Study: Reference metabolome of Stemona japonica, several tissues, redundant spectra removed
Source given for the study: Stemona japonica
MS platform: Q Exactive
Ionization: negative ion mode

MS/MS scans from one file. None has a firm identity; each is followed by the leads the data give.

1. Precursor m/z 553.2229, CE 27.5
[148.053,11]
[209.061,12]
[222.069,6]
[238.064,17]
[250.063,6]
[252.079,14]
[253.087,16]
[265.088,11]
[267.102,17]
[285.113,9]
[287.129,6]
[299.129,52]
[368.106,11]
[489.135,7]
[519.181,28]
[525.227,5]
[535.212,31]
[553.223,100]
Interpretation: Ion formula probably C34H33O7-.
Fragment ions: 148.053 C9H8O2-•; 209.061 C14H9O2-; 222.069 C15H10O2-•; 238.064 C15H10O3-•; 250.063 C16H10O3-•; 252.079 C16H12O3-•; 253.087 C16H13O3-; 265.088 C17H13O3-; 267.102 C17H15O3-; 285.113 C17H17O4-; 287.129 C17H19O4-; 299.129 C18H19O4-; 368.106 C24H16O4-•; 519.181 C33H27O6-; 525.227 C33H33O6-; 535.212 C34H31O6-; 553.223 C34H33O7- precursor

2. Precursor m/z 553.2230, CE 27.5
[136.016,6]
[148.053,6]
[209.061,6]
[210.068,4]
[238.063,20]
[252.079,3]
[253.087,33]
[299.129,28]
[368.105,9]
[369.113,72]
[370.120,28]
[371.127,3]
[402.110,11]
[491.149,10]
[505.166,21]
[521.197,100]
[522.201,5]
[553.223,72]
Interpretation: Precursor loses CH4O to 521.197. Tentative formulas, best first: C34H33O7- (score 0.86, explains 95%). If right, neutral C34H34O7, [M-H]-. Assuming C34H33O7-: main product ions: 521.197 C33H29O6-, 505.166 C32H25O6-, 491.149 C31H23O6-, 369.113 C24H17O4-, 299.129 C18H19O4-, 253.087 C16H13O3-, 209.061 C14H9O2-.

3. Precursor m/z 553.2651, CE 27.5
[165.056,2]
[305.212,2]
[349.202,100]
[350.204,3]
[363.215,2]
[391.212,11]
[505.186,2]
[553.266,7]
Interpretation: Likely formula C28H42O11 ([M-H]-, ion C28H41O11-).
Fragment ions: 349.202 C20H29O5-; 391.212 C22H31O6-; 553.266 C28H41O11- precursor
